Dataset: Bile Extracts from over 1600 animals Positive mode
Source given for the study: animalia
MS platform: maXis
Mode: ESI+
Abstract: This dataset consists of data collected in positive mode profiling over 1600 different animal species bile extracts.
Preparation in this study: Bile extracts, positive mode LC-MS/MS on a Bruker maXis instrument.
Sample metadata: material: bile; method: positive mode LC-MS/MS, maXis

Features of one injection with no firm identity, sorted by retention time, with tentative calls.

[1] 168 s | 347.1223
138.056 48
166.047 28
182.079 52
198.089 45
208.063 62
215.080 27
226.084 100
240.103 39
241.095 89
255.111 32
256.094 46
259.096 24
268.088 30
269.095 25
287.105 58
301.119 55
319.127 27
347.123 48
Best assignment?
Likely formula C17H18N2O6 ([M+H]+, ion C17H19N2O6+). Confidence 0.74.
Fragment ions: m/z 138.056 C7H8NO2+ | m/z 166.047 C8H8NO3+ | m/z 182.079 C9H12NO3+ | m/z 198.089 C13H12NO+ | m/z 215.080 C12H11N2O2+ | m/z 226.084 C14H12NO2+ | m/z 240.103 C15H14NO2+ | m/z 241.095 C14H13N2O2+ | m/z 255.111 C15H15N2O2+ (loss of C2H4O4) | m/z 256.094 C15H14NO3+ (loss of C2H5NO3) | m/z 259.096 C15H15O4+ (loss of C2H4N2O2) | m/z 301.119 C16H17N2O4+ (loss of CH2O2) | m/z 319.127 C16H19N2O5+ (loss of CO) | m/z 347.123 C17H19N2O6+ precursor

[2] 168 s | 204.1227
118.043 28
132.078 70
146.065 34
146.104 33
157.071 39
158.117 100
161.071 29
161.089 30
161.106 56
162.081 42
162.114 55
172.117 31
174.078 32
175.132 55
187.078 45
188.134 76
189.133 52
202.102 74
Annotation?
Tentative composition C9H18NO4+. Some main peaks are unassigned, so the spectrum may be mixed.

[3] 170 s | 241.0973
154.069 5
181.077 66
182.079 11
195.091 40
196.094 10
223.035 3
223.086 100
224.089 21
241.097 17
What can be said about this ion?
Tentative composition C14H13N2O2+. Possibly formed in the source. Confidence 0.66.
Fragment ions: m/z 195.091 C13H11N2+ (loss of CH2O2) | m/z 223.086 C14H11N2O+ (loss of H2O) | m/z 241.097 C14H13N2O2+ precursor

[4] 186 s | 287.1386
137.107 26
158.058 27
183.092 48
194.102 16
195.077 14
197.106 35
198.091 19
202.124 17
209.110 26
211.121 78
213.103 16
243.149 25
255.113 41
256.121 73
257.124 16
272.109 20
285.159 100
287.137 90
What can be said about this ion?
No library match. No formula scored well. Mass differences fit CH4O to 255.113, CO2 to 243.149. Low-mass fragments fit 137.107 C8H13N2+.

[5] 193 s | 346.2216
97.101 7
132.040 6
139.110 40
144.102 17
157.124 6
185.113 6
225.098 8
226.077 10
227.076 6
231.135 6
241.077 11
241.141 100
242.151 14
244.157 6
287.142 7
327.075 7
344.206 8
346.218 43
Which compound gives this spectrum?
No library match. Formula candidates: C17H32NO6+ 0.48. Low-mass fragments fit 144.102 C7H14NO2+, 97.101 C7H13+.

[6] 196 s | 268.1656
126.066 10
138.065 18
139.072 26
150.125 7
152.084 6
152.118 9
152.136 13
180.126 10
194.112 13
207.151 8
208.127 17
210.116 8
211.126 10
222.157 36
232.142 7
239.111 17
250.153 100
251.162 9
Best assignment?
Tentative composition C13H22N3O3+. Confidence 0.57.
Fragment ions: m/z 126.066 C5H8N3O+ | m/z 138.065 C6H8N3O+ | m/z 152.118 C8H14N3+ | m/z 222.157 C12H20N3O+ (loss of CH2O2) | m/z 232.142 C13H18N3O+ (loss of 2 H2O) | m/z 250.153 C13H20N3O2+ (loss of H2O)

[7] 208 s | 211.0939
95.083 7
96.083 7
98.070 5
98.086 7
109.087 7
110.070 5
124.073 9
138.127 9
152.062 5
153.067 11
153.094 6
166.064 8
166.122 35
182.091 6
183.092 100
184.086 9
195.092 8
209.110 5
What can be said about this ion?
Tentative composition C11H15O4+. This scan alone may not settle the call.

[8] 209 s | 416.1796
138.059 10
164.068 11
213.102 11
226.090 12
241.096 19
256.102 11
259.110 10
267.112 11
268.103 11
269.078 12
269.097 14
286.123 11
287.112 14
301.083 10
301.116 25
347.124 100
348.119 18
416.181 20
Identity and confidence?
Tentative composition C19H27N3NaO6+. This ion alone may not settle the call. Confidence 0.63.
Fragment ions: m/z 213.102 C13H13N2O+ | m/z 267.112 C16H15N2O2+ | m/z 268.103 C13H15N3NaO2+ | m/z 269.097 C11H18NaO6+ | m/z 286.123 C11H21NNaO6+ | m/z 347.124 C17H19N2O6+ (loss of C2H8NNa) | m/z 416.181 C19H27N3NaO6+ precursor

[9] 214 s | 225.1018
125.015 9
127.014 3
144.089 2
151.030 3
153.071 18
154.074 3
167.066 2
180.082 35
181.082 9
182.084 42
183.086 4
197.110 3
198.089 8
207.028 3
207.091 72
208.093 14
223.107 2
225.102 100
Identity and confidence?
Tentative composition C14H13N2O+. The call may need more than this one scan. Confidence 0.63.
Fragment ions: m/z 198.089 C13H12NO+ (loss of HCN) | m/z 207.091 C14H11N2+ (loss of H2O) | m/z 225.102 C14H13N2O+ precursor

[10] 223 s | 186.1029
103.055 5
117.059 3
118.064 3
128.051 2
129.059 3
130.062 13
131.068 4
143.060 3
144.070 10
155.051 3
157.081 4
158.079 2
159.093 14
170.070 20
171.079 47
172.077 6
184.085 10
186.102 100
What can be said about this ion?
Tentative composition C11H12N3+. This ion alone may not settle the call. Confidence 0.67.
Fragment ions: m/z 103.055 C8H7+ (loss of C3H5N3) | m/z 118.064 C8H8N+ (loss of C3H4N2) | m/z 143.060 C9H7N2+ (loss of C2H5N) | m/z 170.070 C10H8N3+ (loss of CH4) | m/z 186.102 C11H12N3+ precursor

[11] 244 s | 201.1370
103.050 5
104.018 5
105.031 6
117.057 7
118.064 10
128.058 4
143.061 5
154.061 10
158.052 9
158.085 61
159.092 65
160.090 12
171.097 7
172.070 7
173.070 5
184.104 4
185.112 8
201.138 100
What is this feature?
Tentative composition C13H17N2+.

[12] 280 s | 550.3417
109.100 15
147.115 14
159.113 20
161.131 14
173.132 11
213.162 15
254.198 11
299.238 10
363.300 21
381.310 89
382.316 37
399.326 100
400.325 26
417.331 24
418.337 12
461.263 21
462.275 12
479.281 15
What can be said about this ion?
The ion is C27H52NO8S+.

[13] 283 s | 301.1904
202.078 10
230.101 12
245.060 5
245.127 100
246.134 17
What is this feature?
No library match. Formula candidates: C18H25N2O2+ 0.20. Mass differences fit C4H8 to 245.127.

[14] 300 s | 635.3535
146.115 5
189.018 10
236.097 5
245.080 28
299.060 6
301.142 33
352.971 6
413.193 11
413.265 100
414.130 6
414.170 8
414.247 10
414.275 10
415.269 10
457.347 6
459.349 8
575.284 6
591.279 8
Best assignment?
Tentative composition C33H54NaO10+. The selected precursor is its M+2 isotope peak. Confidence 0.57.

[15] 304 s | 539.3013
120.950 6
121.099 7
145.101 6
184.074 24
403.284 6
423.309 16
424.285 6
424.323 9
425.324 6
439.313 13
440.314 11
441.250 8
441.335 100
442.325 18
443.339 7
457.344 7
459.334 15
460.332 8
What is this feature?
Likely formula C27H48O7S ([M+Na]+, ion C27H48NaO7S+). Likely class: Steroids and steroid derivatives. This scan alone may not settle the call. Confidence 0.91.
Ranked candidates for C27H48O7S [M+Na]+: 0.06 CC(CO)CCCC(C)C1CCC2C3C(O)CC4C(O)C(OS(=O)(=O)O)CCC4(C)C3CCC12C | 0.06 CC(C)C(CCC(C)C1CC(O)C2C3CC(O)C4CC(O)CCC4(C)C3CCC12C)OS(=O)(=O)O | 0.88 other
Fragment ions: m/z 145.101 C11H13+ | m/z 441.335 C27H46NaO3+ (loss of H2O4S)

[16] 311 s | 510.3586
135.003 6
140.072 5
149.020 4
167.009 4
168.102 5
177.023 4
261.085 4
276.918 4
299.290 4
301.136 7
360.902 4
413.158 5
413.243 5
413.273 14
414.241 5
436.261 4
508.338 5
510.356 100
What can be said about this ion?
Tentative composition C29H50NO6+. The selected precursor is its M+2 isotope peak.

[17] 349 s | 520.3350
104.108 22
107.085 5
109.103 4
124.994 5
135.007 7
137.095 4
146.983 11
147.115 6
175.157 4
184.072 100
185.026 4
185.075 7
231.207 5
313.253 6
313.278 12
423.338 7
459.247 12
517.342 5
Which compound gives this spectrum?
Tentatively the lipid LPC 18:2 (C26H50NO7P, [M+H]+). Confidence 0.51.
Fragment ions: m/z 104.108 C5H14NO+ | m/z 107.085 C8H11+ | m/z 137.095 C9H13O+ | m/z 146.983 C4H4O4P+ | m/z 147.115 C11H15+ | m/z 184.072 C5H15NO4P+

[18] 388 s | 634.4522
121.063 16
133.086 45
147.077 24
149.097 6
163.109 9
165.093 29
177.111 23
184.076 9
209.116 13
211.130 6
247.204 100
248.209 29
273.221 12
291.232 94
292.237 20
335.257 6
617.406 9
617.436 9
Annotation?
Tentatively Nonoxynol-9, CCCCCCCCCc1ccc(OCCOCCOCCOCCOCCOCCOCCOCCOCCO)cc1 (C33H60O10, [M+NH4]+). Likely class: Phenol ethers. Confidence 0.51.
Ranked candidates for C33H60O10 [M+NH4]+: 0.51 Nonoxynol-9, CCCCCCCCCc1ccc(OCCOCCOCCOCCOCCOCCOCCOCCOCCO)cc1 | 0.07 CCC(C)CCC(CC)c1ccc(OCCOCCOCCOCCOCCOCCOCCOCCOCCO)cc1 | 0.06 CCC(C)CC(C)(CC)c1ccc(OCCOCCOCCOCCOCCOCCOCCOCCOCCO)cc1 | 0.05 CCCCCCC(C)(C)c1ccc(OCCOCCOCCOCCOCCOCCOCCOCCOCCO)cc1 | 0.31 other
Fragment ions: m/z 121.063 C8H9O+ | m/z 133.086 C6H13O3+ | m/z 177.111 C8H17O4+ | m/z 184.076 C12H10NO+ | m/z 209.116 C12H17O3+ | m/z 211.130 C12H19O3+ | m/z 247.204 C17H27O+ | m/z 273.221 C19H29O+ | m/z 291.232 C19H31O2+ | m/z 335.257 C21H35O3+

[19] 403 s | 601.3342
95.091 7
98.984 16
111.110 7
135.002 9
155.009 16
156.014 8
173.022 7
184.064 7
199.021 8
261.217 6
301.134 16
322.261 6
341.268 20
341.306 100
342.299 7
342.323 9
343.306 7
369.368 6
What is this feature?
Tentatively the lipid LPI 18:0 (C27H53O12P, [M+H]+). Confidence 0.51.
Fragment ions: m/z 98.984 H4O4P+ | m/z 155.009 C3H8O5P+ | m/z 199.021 C8H7O6+ | m/z 261.217 C18H29O+ | m/z 341.268 C20H37O4+ | m/z 341.306 C21H41O3+ | m/z 369.368 C24H49O2+

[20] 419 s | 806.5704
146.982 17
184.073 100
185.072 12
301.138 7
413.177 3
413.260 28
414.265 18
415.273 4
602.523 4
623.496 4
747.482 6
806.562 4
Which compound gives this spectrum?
Likely formula C46H80NO8P ([M+H]+, ion C46H81NO8P+). Likely class: Glycerophospholipids. Confidence 0.85.
Fragment ions: m/z 146.982 C4H4O4P+ | m/z 301.138 C11H26O7P+ | m/z 806.562 C46H81NO8P+ precursor

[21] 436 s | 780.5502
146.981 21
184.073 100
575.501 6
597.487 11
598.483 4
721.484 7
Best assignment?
Tentative composition C42H80NNaO8P+. Likely class: Glycerophospholipids. Confidence 0.62.
Fragment ions: m/z 146.981 C2H5NaO4P+

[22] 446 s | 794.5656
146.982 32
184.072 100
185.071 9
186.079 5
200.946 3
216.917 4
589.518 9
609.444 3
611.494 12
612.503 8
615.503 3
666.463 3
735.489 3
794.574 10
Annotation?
Likely formula C45H80NO8P ([M+H]+, ion C45H81NO8P+). Likely class: Glycerophospholipids. This scan alone may not settle the call. Confidence 0.87.
Fragment ions: m/z 146.982 C4H4O4P+ | m/z 184.072 C5H15NO4P+ | m/z 589.518 C38H69O4+ | m/z 612.503 C36H71NO4P+ | m/z 794.574 C45H81NO8P+ precursor

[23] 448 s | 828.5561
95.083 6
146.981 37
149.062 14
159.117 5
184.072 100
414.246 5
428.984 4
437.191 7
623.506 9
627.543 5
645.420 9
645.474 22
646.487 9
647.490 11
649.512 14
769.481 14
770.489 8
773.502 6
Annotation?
The ion is C46H80NNaO8P+. Likely class: Glycerophospholipids. This scan alone may not settle the call. Confidence 0.91.
Fragment ions: m/z 146.981 C2H5NaO4P+ | m/z 159.117 C12H15+

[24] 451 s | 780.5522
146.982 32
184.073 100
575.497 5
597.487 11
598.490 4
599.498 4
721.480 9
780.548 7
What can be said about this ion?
Tentative composition C42H80NNaO8P+. Likely class: Glycerophospholipids. Confidence 0.62.
Fragment ions: m/z 721.480 C39H71NaO8P+ (loss of C3H9N)

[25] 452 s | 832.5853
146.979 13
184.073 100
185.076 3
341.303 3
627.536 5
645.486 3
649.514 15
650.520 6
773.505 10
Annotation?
Tentative composition C46H84NNaO8P+. Likely class: Glycerophospholipids. Confidence 0.61.
Fragment ions: m/z 773.505 C43H75NaO8P+ (loss of C3H9N)
